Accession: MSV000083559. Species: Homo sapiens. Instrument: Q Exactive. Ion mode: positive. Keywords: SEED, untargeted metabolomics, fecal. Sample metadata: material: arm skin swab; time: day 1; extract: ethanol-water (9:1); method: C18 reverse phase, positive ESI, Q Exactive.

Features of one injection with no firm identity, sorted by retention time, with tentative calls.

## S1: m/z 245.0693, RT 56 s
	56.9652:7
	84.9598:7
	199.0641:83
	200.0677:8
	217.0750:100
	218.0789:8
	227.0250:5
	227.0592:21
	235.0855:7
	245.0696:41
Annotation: Reads as metal adduct ion. Estimated probability 0.85.

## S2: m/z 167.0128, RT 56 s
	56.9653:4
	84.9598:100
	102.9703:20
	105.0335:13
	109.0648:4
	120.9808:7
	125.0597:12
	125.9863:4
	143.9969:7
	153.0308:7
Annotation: Reads as inorganic or metal-containing ion. Estimated probability 0.80.

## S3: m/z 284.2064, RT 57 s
	89.0598:69 (C4H9O2+)
	90.0630:3
	133.0860:57 (C6H13O3+)
	134.0895:4
	151.0966:5 (C6H15O4+)
	177.1122:9
	195.1224:4
	239.1490:100 (C10H23O6+ (C2H7N lost))
	240.1525:13
	284.2061:2 (C12H30NO6+ precursor)
Annotation: Tentatively 3,6,9,12,15-Pentaoxaheptadecan-1-ol, CCOCCOCCOCCOCCOCCO (C12H26O6, [M+NH4]+). Class: Organooxygen compounds. Estimated probability 0.55.
Structure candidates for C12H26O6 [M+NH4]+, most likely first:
  3,6,9,12,15-Pentaoxaheptadecan-1-ol, CCOCCOCCOCCOCCOCCO 0.55
  something else 0.45

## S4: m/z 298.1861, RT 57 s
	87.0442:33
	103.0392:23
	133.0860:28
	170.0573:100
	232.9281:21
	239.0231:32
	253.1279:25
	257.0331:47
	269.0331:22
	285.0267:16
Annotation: Likely formula C12H24O7 ([M+NH4]+, ion C12H28NO7+).

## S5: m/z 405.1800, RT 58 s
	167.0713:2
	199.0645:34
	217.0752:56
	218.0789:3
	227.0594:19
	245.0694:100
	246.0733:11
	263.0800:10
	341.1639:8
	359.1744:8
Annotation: Tentative formulas, best first: C16H29N4O6S+, score 0.22. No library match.

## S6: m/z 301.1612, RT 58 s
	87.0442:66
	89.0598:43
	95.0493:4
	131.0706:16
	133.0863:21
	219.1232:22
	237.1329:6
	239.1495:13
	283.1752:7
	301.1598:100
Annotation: Low-mass fragments fit 133.0863 C6H13O3+, 131.0706 C6H11O3+, 89.0598 C4H9O2+, 87.0442 C4H7O2+. Possible markers: 133.0863 (polyethylene glycol unit), 89.0598 (polyethylene glycol unit). Tentative formulas, best first: C10H25N2O8+, score 0.13. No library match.

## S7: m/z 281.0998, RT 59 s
	81.0701:2 (C6H9+)
	87.0441:8 (C4H7O2+)
	89.0601:2 (C4H9O2+)
	99.0445:2 (C5H7O2+)
	123.0441:3 (C7H7O2+)
	133.0862:4 (C6H13O3+)
	137.0595:4 (C8H9O2+)
	150.0272:2
	267.8101:2
	281.0994:100 (C12H18NaO6+ precursor)
Annotation: Tentative composition C12H18NaO6+. This scan alone may not settle the call. Estimated probability 0.77.

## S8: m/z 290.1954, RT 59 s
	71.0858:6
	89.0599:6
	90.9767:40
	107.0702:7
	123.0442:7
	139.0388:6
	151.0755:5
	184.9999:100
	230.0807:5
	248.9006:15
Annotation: Tentative composition C14H28NO5+. This scan alone may not settle the call. Some main peaks are unassigned, so the spectrum may be mixed.

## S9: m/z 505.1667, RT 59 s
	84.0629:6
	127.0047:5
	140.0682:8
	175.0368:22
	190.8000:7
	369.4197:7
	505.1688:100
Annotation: Tentative composition C23H30NaO11+. This scan alone may not settle the call.

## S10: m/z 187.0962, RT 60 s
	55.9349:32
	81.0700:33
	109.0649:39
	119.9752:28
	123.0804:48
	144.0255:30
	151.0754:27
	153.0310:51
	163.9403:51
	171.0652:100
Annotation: The ion is C9H15O4+. May be an in-source fragment.

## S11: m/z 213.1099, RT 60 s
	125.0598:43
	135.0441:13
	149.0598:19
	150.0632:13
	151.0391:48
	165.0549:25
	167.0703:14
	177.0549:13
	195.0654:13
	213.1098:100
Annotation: Tentative composition C9H18NaO4+. The call may need more than this one scan. Some main peaks are unassigned, so the spectrum may be mixed.

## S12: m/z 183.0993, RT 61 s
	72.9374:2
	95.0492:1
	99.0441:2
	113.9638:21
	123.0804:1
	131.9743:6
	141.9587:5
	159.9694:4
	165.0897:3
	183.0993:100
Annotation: Tentative composition C6H11N6O+. This scan alone may not settle the call.

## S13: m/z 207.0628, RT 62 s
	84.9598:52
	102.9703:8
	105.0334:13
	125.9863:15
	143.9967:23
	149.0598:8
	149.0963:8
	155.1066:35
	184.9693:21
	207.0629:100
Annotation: The ion is C9H12NaO4+. This ion alone may not settle the call. Some main peaks are unassigned, so the spectrum may be mixed.

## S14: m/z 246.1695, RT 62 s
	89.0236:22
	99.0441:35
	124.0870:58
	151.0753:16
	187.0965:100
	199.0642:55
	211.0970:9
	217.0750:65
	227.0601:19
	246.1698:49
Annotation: Likely formula C12H24NO4 ([M]+, ion C12H24NO4+).

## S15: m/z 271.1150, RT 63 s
	87.0442:65 (C4H7O2+)
	89.0598:39 (C4H9O2+)
	103.0390:50 (C4H7O3+)
	114.0914:77
	121.0859:12 (C5H13O3+)
	131.0703:22 (C6H11O3+)
	133.0860:27 (C6H13O3+)
	207.1224:16 (C9H19O5+ (C2HNaO lost))
	253.1278:22
	271.1150:100 (C11H20NaO6+ precursor)
Annotation: Tentative composition C11H20NaO6+. This ion alone may not settle the call. Estimated probability 0.72.

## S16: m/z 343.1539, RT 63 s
	87.0440:4
	89.0599:2
	105.0336:64 (C7H5O+)
	106.0370:6
	114.0912:2
	133.0864:3
	140.0681:7
	163.0755:100 (C10H11O2+)
	164.0787:11
	181.0497:11 (C9H9O4+)
Annotation: Tentatively Di(propylene glycol) dibenzoate, CC(COCC(C)OC(=O)c1ccccc1)OC(=O)c1ccccc1 (C20H22O5, [M+H]+). Estimated probability 0.60.
Structure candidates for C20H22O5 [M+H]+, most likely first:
  Di(propylene glycol) dibenzoate, CC(COCC(C)OC(=O)c1ccccc1)OC(=O)c1ccccc1 0.60
  2-(2-benzoyloxypropoxy)propyl benzoate, CC(COC(=O)c1ccccc1)OCC(C)OC(=O)c1ccccc1 0.11
  3-(3-benzoyloxypropoxy)propyl benzoate, O=C(OCCCOCCCOC(=O)c1ccccc1)c1ccccc1 0.10
  2-(1-benzoyloxypropan-2-yloxy)propyl benzoate, CC(COC(=O)c1ccccc1)OC(C)COC(=O)c1ccccc1 0.09
  something else 0.10

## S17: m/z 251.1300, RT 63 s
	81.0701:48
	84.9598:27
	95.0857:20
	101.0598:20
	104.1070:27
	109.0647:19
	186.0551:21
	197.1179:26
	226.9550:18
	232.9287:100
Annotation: Low-mass fragments fit 95.0857 C7H11+, 81.0701 C6H9+. No confident formula. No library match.

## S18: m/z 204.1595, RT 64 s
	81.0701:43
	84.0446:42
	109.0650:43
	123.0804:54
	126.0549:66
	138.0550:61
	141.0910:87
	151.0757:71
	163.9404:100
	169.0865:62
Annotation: Tentative composition C10H22NO3+. Some main peaks are unassigned, so the spectrum may be mixed.

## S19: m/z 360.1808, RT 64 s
	105.0335:38 (C7H5O+)
	149.0597:15 (C9H9O2+)
	155.0699:2
	163.0755:100 (C10H11O2+)
	164.0794:9
	199.0600:2
	272.8028:2
	274.2069:2
	353.6517:2
	358.1141:3
Annotation: Tentatively Di(propylene glycol) dibenzoate, CC(COCC(C)OC(=O)c1ccccc1)OC(=O)c1ccccc1 (C20H22O5, [M+NH4]+). Class: Benzene and substituted derivatives. Estimated probability 0.62.
Structure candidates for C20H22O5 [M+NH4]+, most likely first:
  Di(propylene glycol) dibenzoate, CC(COCC(C)OC(=O)c1ccccc1)OC(=O)c1ccccc1 0.62
  2-(2-benzoyloxypropoxy)propyl benzoate, CC(COC(=O)c1ccccc1)OCC(C)OC(=O)c1ccccc1 0.14
  2-(1-benzoyloxypropan-2-yloxy)propyl benzoate, CC(COC(=O)c1ccccc1)OC(C)COC(=O)c1ccccc1 0.06
  3-(3-benzoyloxypropoxy)propyl benzoate, O=C(OCCCOCCCOC(=O)c1ccccc1)c1ccccc1 0.04
  something else 0.14

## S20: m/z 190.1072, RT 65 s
	69.0703:24 (C5H9+)
	105.9630:20
	109.0646:30 (C7H9O+ (CH7NO3 lost))
	116.9660:25
	127.0755:60 (C7H11O2+ (CH5NO2 lost))
	137.0598:81 (C8H9O2+ (2 H2O + NH3 lost))
	139.9820:50
	155.0701:35 (C8H11O3+ (H2O + NH3 lost))
	167.9771:100
	173.0810:99 (C8H13O4+ (NH3 lost))
Annotation: Likely formula C8H12O4 ([M+NH4]+, ion C8H16NO4+). Estimated probability 0.96.

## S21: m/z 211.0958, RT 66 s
	95.0492:3
	99.0441:4
	105.0336:59 (C7H5O+)
	106.0369:4
	133.1012:7 (C10H13+ (CH2O4 lost))
	135.0804:2
	149.0599:100 (C9H9O2+ (C2H6O2 lost))
	150.0632:12
	193.1222:4
	211.0941:12
Annotation: Tentatively 2-(2-Hydroxyethoxy)ethyl benzoate, O=C(OCCOCCO)c1ccccc1 or a related isomer (C11H14O4, [M+H]+). Class: Benzene and substituted derivatives. Estimated probability 0.52.
Structure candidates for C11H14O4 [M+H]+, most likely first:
  2-(2-Hydroxyethoxy)ethyl benzoate, O=C(OCCOCCO)c1ccccc1 0.44
  something else 0.56

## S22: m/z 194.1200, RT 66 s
	58.0656:15 (C3H8N+)
	89.0598:94
	93.0698:10 (C7H9+)
	107.0853:10 (C8H11+ (C3H5NO2 lost))
	133.0863:27
	133.1011:34 (C10H13+ (CH3NO2 lost))
	135.0441:49 (C8H7O2+ (C3H9N lost))
	135.0802:18 (C9H11O+ (C2H5NO lost))
	170.9734:14
	194.1174:100 (C11H16NO2+ precursor)
Annotation: Likely formula C11H15NO2 ([M+H]+, ion C11H16NO2+). Estimated probability 0.84.

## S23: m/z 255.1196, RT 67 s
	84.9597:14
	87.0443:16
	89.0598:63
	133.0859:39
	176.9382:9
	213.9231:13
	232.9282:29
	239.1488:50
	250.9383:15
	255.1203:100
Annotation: Tentative composition C11H20NaO5+. This scan alone may not settle the call.

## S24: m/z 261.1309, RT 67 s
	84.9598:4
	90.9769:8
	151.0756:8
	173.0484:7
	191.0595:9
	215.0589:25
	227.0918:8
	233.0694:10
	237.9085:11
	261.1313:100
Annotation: The ion is C10H22NaO6+. This ion alone may not settle the call.

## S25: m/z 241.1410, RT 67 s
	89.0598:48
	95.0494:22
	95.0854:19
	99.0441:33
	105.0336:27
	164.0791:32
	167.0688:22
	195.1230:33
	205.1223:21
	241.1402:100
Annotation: Low-mass fragments fit 89.0598 C4H9O2+. Possible markers: 89.0598 (polyethylene glycol unit). No confident formula. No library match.

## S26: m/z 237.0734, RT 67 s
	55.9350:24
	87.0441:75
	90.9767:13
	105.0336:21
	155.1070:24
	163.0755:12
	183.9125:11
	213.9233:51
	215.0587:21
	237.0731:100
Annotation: Tentative composition C10H14NaO5+. This scan alone may not settle the call.

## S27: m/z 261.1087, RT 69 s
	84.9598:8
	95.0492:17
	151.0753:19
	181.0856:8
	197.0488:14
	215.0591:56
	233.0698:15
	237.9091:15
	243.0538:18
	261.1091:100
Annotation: Tentative composition C13H18NaO4+. This scan alone may not settle the call.

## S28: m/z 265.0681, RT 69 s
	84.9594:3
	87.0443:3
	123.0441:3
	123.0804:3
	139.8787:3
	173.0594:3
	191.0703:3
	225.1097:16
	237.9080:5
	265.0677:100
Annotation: Tentative composition C11H14NaO6+. This scan alone may not settle the call.

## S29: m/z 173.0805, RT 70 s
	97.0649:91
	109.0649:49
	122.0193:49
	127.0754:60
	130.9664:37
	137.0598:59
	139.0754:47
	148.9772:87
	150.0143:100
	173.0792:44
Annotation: The ion is C8H13O4+.

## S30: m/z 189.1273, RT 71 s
	93.0700:19 (C7H9+ (C6H8O lost))
	105.0701:23 (C8H9+ (C5H8O lost))
	137.0600:37
	145.1012:21 (C11H13+ (C2H4O lost))
	147.1169:100 (C11H15+ (C2H2O lost))
	155.0706:24
	156.0938:18 (C12H12+•)
	171.1167:48 (C13H15+ (H2O lost))
	173.0809:57
	189.1273:56 (C13H17O+ precursor)
Annotation: Tentative composition C13H17O+. Estimated probability 0.78.
